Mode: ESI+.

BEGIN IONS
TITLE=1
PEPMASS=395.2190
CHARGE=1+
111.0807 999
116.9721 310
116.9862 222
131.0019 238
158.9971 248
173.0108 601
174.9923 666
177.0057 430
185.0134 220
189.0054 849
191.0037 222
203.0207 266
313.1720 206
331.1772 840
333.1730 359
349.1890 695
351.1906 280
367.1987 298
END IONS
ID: Likely metal adduct ion. Confidence 0.69. Retention time: 509 s.

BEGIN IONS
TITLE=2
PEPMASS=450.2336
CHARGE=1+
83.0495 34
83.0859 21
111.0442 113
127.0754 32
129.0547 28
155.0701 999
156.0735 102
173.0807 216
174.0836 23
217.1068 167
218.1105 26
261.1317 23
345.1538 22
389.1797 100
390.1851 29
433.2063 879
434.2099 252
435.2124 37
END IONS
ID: Likely 1,4,7,14,17,20-hexaoxacyclohexacosane-8,13,21,26-tetrone, O=C1CCCCC(=O)OCCOCCOC(=O)CCCCC(=O)OCCOCCO1 (C20H32O10, [M+NH4]+). Likely class: Carboxylic acids and derivatives. Confidence 0.74. Retention time: 514 s.
Ranked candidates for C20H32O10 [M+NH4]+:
- 1,4,7,14,17,20-hexaoxacyclohexacosane-8,13,21,26-tetrone, O=C1CCCCC(=O)OCCOCCOC(=O)CCCCC(=O)OCCOCCO1, p=0.74
- not listed, p=0.26
Fragment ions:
- 433.2063 C20H33O10+ (loss of NH3)
- 389.1797 C18H29O9+ (loss of C2H7NO)
- 217.1068 C10H17O5+
- 173.0807 C8H13O4+
- 155.0701 C8H11O3+
- 111.0442 C6H7O2+

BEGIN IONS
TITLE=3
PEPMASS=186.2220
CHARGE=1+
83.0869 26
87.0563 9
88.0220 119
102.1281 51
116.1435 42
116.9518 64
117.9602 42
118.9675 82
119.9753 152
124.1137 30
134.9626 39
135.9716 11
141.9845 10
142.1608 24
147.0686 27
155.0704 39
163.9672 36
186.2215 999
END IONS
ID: Ion formula probably C12H28N+. This scan alone may not settle the call. Retention time: 517 s.

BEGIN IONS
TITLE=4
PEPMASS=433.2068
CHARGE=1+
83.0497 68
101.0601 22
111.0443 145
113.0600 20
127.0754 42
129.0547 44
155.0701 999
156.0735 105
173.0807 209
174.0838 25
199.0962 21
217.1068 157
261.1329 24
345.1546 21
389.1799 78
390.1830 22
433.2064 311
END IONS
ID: [M+H]+ of C20H32O10; best candidate, uncertain: 1,4,7,14,17,20-hexaoxacyclohexacosane-8,13,21,26-tetrone, O=C1CCCCC(=O)OCCOCCOC(=O)CCCCC(=O)OCCOCCO1. Confidence 0.67. Retention time: 515 s.
Ranked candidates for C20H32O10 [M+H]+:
- 1,4,7,14,17,20-hexaoxacyclohexacosane-8,13,21,26-tetrone, O=C1CCCCC(=O)OCCOCCOC(=O)CCCCC(=O)OCCOCCO1, p=0.67
- not listed, p=0.33
Fragment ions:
- 433.2064 precursor
- 389.1799 C18H29O9+ (loss of C2H4O)
- 217.1068 C10H17O5+
- 173.0807 C8H13O4+
- 155.0701 C8H11O3+
- 129.0547 C6H9O3+
- 127.0754 C7H11O2+
- 111.0443 C6H7O2+
- 83.0497 C5H7O+

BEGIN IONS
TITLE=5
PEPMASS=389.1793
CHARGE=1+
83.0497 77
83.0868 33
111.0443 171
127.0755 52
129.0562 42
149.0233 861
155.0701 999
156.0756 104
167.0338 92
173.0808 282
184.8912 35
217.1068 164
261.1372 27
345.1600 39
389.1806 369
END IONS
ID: [M+H]+ of C18H28O9; best candidate, uncertain: 1,4,7,14,17-pentaoxacyclotricosane-8,13,18,23-tetrone, O=C1CCCCC(=O)OCCOC(=O)CCCCC(=O)OCCOCCO1. Confidence 0.65. Retention time: 522 s.
Ranked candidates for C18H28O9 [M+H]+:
- 1,4,7,14,17-pentaoxacyclotricosane-8,13,18,23-tetrone, O=C1CCCCC(=O)OCCOC(=O)CCCCC(=O)OCCOCCO1, p=0.65
- not listed, p=0.35
Fragment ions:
- 389.1806 precursor
- 217.1068 C10H17O5+
- 173.0808 C8H13O4+
- 167.0338 C8H7O4+
- 155.0701 C8H11O3+
- 149.0233 C8H5O3+
- 129.0562 C6H9O3+
- 127.0755 C7H11O2+
- 111.0443 C6H7O2+
- 83.0497 C5H7O+

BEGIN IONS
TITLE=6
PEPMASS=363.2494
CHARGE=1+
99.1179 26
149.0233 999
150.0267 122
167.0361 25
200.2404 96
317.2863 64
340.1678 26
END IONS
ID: Tentatively Diheptyl phthalate, CCCCCCCOC(=O)c1ccccc1C(=O)OCCCCCCC or a related isomer (C22H34O4, [M+H]+). Confidence 0.54. Retention time: 516 s.
Ranked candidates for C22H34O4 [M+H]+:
- Diheptyl phthalate, CCCCCCCOC(=O)c1ccccc1C(=O)OCCCCCCC, p=0.14
- Diisoheptyl phthalate, CC(C)CCCCOC(=O)c1ccccc1C(=O)OCCCCC(C)C, p=0.05
- 2-O-nonyl 1-O-pentyl benzene-1,2-dicarboxylate, CCCCCCCCCOC(=O)c1ccccc1C(=O)OCCCCC, p=0.04
- 2-tetradecoxycarbonylbenzoic acid, CCCCCCCCCCCCCCOC(=O)c1ccccc1C(=O)O, p=0.03
- not listed, p=0.74
Fragment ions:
- 149.0233 C8H5O3+

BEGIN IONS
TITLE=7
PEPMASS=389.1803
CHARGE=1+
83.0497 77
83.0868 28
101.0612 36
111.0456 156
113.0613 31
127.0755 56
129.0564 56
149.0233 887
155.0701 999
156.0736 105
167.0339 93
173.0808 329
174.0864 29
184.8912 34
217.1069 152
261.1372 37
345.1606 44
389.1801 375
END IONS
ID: [M+H]+ of C18H28O9; best candidate, uncertain: 1,4,7,14,17-pentaoxacyclotricosane-8,13,18,23-tetrone, O=C1CCCCC(=O)OCCOC(=O)CCCCC(=O)OCCOCCO1. Confidence 0.65. Retention time: 510 s.
Ranked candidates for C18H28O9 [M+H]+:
- 1,4,7,14,17-pentaoxacyclotricosane-8,13,18,23-tetrone, O=C1CCCCC(=O)OCCOC(=O)CCCCC(=O)OCCOCCO1, p=0.65
- not listed, p=0.35
Fragment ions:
- 389.1801 precursor
- 217.1069 C10H17O5+
- 173.0808 C8H13O4+
- 167.0339 C8H7O4+
- 155.0701 C8H11O3+
- 149.0233 C8H5O3+
- 129.0564 C6H9O3+
- 127.0755 C7H11O2+
- 111.0456 C6H7O2+
- 83.0497 C5H7O+

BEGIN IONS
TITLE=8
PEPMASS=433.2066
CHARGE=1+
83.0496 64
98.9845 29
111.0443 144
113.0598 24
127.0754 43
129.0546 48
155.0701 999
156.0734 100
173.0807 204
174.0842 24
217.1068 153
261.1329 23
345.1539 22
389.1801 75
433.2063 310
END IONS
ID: [M+H]+ of C20H32O10; best candidate, uncertain: 1,4,7,14,17,20-hexaoxacyclohexacosane-8,13,21,26-tetrone, O=C1CCCCC(=O)OCCOCCOC(=O)CCCCC(=O)OCCOCCO1. Likely class: Carboxylic acids and derivatives. Confidence 0.67. Retention time: 521 s.
Ranked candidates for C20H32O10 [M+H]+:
- 1,4,7,14,17,20-hexaoxacyclohexacosane-8,13,21,26-tetrone, O=C1CCCCC(=O)OCCOCCOC(=O)CCCCC(=O)OCCOCCO1, p=0.67
- not listed, p=0.33
Fragment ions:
- 433.2063 precursor
- 389.1801 C18H29O9+ (loss of C2H4O)
- 217.1068 C10H17O5+
- 173.0807 C8H13O4+
- 155.0701 C8H11O3+
- 129.0546 C6H9O3+
- 127.0754 C7H11O2+
- 111.0443 C6H7O2+
- 83.0496 C5H7O+

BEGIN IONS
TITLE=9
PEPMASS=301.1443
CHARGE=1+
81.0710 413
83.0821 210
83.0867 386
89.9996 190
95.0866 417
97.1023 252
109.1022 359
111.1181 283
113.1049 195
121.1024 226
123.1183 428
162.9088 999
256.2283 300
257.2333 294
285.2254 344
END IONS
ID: Ion formula probably C18H21O4+. This scan alone may not settle the call. Confidence 0.66. Retention time: 515 s.
Fragment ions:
- 123.1183 C9H15+
- 121.1024 C9H13+
- 111.1181 C8H15+
- 109.1022 C8H13+
- 97.1023 C7H13+
- 95.0866 C7H11+
- 83.0867 C6H11+
- 81.0710 C6H9+

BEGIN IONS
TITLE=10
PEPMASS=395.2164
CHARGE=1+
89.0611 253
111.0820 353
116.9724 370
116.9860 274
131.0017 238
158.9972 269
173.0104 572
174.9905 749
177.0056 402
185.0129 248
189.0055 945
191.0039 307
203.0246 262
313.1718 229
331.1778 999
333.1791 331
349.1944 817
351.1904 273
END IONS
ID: Small ions: 111.0820 C7H11O+, 89.0611 C4H9O2+. Commonly read as 89.0611 (polyethylene glycol unit), though other structures fit. No formula scored well. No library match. Retention time: 515 s.

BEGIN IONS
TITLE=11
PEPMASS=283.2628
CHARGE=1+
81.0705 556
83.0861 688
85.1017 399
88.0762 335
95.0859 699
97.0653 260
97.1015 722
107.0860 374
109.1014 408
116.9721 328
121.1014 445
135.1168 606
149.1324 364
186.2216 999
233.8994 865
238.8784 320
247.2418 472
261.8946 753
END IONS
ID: Ion formula C18H35O2+; adduct and structure open. This scan alone may not settle the call. Confidence 0.97. Retention time: 510 s.
Fragment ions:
- 247.2418 C18H31+ (loss of 2 H2O)
- 149.1324 C11H17+
- 135.1168 C10H15+
- 121.1014 C9H13+
- 109.1014 C8H13+
- 107.0860 C8H11+
- 97.1015 C7H13+
- 97.0653 C6H9O+
- 95.0859 C7H11+
- 85.1017 C6H13+
- 83.0861 C6H11+
- 81.0705 C6H9+

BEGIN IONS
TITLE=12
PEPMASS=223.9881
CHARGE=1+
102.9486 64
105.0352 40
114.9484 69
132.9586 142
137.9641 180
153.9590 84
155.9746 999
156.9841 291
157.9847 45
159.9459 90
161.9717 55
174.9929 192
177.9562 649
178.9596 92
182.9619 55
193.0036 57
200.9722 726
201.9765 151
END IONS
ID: Likely inorganic or metal-containing ion. Confidence 0.80. Retention time: 524 s.

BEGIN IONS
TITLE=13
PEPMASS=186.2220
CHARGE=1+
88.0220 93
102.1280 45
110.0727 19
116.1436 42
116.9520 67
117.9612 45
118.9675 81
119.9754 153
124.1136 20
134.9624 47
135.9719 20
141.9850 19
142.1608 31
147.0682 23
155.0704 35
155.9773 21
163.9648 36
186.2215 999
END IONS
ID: Ion formula probably C12H28N+. This scan alone may not settle the call. Retention time: 511 s.

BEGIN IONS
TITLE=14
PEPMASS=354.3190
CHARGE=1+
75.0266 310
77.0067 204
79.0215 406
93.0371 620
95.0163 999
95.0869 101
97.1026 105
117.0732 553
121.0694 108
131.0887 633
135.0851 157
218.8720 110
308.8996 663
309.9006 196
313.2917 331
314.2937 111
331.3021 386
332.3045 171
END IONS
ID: Small ions: 97.1026 C7H13+, 95.0869 C7H11+. No formula scored well. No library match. Retention time: 510 s.

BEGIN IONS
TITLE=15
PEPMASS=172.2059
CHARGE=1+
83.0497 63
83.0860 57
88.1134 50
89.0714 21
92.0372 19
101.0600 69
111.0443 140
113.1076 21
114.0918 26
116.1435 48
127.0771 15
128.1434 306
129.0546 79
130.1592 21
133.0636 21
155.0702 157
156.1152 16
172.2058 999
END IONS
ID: Ion formula probably C11H26N+. This scan alone may not settle the call. Retention time: 519 s.

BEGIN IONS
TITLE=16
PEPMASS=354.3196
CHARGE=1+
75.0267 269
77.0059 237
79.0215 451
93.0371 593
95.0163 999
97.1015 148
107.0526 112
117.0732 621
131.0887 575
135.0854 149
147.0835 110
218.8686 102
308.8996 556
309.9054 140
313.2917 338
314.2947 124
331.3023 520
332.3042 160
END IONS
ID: Small ions: 97.1015 C7H13+. No formula scored well. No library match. Retention time: 521 s.

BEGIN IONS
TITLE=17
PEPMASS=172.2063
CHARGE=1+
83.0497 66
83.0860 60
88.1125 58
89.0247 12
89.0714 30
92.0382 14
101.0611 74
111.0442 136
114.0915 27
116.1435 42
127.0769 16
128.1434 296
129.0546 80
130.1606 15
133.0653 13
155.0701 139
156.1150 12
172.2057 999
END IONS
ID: Ion formula probably C11H26N+. This scan alone may not settle the call. Retention time: 514 s.

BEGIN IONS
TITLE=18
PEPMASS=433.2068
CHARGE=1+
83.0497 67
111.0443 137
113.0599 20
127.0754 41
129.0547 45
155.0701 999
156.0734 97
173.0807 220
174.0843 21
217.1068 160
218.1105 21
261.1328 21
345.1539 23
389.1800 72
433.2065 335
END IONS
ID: [M+H]+ of C20H32O10; best candidate, uncertain: 1,4,7,14,17,20-hexaoxacyclohexacosane-8,13,21,26-tetrone, O=C1CCCCC(=O)OCCOCCOC(=O)CCCCC(=O)OCCOCCO1. Likely class: Carboxylic acids and derivatives. Confidence 0.67. Retention time: 509 s.
Ranked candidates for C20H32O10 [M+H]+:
- 1,4,7,14,17,20-hexaoxacyclohexacosane-8,13,21,26-tetrone, O=C1CCCCC(=O)OCCOCCOC(=O)CCCCC(=O)OCCOCCO1, p=0.67
- not listed, p=0.33
Fragment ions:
- 433.2065 precursor
- 389.1800 C18H29O9+ (loss of C2H4O)
- 217.1068 C10H17O5+
- 173.0807 C8H13O4+
- 155.0701 C8H11O3+
- 129.0547 C6H9O3+
- 127.0754 C7H11O2+
- 111.0443 C6H7O2+
- 83.0497 C5H7O+

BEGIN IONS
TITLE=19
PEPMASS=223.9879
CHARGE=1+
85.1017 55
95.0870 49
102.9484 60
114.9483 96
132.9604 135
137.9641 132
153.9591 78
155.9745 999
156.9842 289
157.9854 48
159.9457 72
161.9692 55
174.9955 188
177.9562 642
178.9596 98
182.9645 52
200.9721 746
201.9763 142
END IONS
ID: Likely inorganic or metal-containing ion. Confidence 0.80. Retention time: 517 s.

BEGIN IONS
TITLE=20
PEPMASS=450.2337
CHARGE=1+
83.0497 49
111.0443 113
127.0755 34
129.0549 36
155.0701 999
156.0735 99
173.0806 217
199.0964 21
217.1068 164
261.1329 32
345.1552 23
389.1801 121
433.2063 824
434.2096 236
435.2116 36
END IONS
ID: Likely 1,4,7,14,17,20-hexaoxacyclohexacosane-8,13,21,26-tetrone, O=C1CCCCC(=O)OCCOCCOC(=O)CCCCC(=O)OCCOCCO1 (C20H32O10, [M+NH4]+). Likely class: Carboxylic acids and derivatives. Confidence 0.74. Retention time: 519 s.
Ranked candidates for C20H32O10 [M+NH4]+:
- 1,4,7,14,17,20-hexaoxacyclohexacosane-8,13,21,26-tetrone, O=C1CCCCC(=O)OCCOCCOC(=O)CCCCC(=O)OCCOCCO1, p=0.74
- not listed, p=0.26
Fragment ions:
- 433.2063 C20H33O10+ (loss of NH3)
- 389.1801 C18H29O9+ (loss of C2H7NO)
- 217.1068 C10H17O5+
- 173.0806 C8H13O4+
- 155.0701 C8H11O3+
- 111.0443 C6H7O2+
- 83.0497 C5H7O+

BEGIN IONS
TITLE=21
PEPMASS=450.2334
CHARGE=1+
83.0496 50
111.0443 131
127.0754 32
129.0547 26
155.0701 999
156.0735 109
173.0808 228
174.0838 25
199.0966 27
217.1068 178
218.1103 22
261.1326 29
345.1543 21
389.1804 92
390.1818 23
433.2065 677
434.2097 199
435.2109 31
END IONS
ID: Likely 1,4,7,14,17,20-hexaoxacyclohexacosane-8,13,21,26-tetrone, O=C1CCCCC(=O)OCCOCCOC(=O)CCCCC(=O)OCCOCCO1 (C20H32O10, [M+NH4]+). Likely class: Carboxylic acids and derivatives. Confidence 0.74. Retention time: 525 s.
Ranked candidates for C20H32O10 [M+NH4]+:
- 1,4,7,14,17,20-hexaoxacyclohexacosane-8,13,21,26-tetrone, O=C1CCCCC(=O)OCCOCCOC(=O)CCCCC(=O)OCCOCCO1, p=0.74
- not listed, p=0.26
Fragment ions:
- 433.2065 C20H33O10+ (loss of NH3)
- 389.1804 C18H29O9+ (loss of C2H7NO)
- 217.1068 C10H17O5+
- 173.0808 C8H13O4+
- 155.0701 C8H11O3+
- 111.0443 C6H7O2+
- 83.0496 C5H7O+

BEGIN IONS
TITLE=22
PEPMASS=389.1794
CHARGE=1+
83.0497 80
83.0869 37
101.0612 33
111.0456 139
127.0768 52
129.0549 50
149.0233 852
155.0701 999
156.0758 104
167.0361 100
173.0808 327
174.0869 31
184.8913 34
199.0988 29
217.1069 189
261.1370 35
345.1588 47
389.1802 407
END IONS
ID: [M+H]+ of C18H28O9; best candidate, uncertain: 1,4,7,14,17-pentaoxacyclotricosane-8,13,18,23-tetrone, O=C1CCCCC(=O)OCCOC(=O)CCCCC(=O)OCCOCCO1. Confidence 0.65. Retention time: 516 s.
Ranked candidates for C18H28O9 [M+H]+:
- 1,4,7,14,17-pentaoxacyclotricosane-8,13,18,23-tetrone, O=C1CCCCC(=O)OCCOC(=O)CCCCC(=O)OCCOCCO1, p=0.65
- not listed, p=0.35
Fragment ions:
- 389.1802 precursor
- 345.1588 C16H25O8+ (loss of C2H4O)
- 217.1069 C10H17O5+
- 173.0808 C8H13O4+
- 167.0361 C8H7O4+
- 155.0701 C8H11O3+
- 149.0233 C8H5O3+
- 129.0549 C6H9O3+
- 127.0768 C7H11O2+
- 111.0456 C6H7O2+
- 83.0497 C5H7O+

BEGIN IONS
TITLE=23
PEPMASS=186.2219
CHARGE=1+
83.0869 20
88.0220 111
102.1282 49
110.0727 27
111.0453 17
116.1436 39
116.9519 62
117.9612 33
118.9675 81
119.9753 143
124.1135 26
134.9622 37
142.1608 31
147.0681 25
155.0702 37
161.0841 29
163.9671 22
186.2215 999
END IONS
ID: Ion formula probably C12H28N+. May be an in-source fragment. Retention time: 524 s.

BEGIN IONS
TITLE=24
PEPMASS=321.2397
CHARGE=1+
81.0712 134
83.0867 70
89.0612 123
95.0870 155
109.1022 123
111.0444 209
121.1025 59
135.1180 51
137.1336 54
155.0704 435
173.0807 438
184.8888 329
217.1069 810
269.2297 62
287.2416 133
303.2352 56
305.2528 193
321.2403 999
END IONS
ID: Ion formula probably C18H34NaO3+. This scan alone may not settle the call. Retention time: 512 s.

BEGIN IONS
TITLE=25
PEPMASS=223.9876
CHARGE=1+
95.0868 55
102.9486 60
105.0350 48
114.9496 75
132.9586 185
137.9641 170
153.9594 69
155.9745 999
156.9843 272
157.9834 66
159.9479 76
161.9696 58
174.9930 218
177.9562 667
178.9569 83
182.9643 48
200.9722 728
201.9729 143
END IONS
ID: Likely inorganic or metal-containing ion. Confidence 0.80. Retention time: 511 s.

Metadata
Acquired on: Q Exactive
Study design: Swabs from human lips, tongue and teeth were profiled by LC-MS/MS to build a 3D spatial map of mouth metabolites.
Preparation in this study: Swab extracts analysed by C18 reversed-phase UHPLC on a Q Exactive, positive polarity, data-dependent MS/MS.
Run type: standard
Method: C18 RP-UHPLC, Q Exactive, positive mode
Dataset: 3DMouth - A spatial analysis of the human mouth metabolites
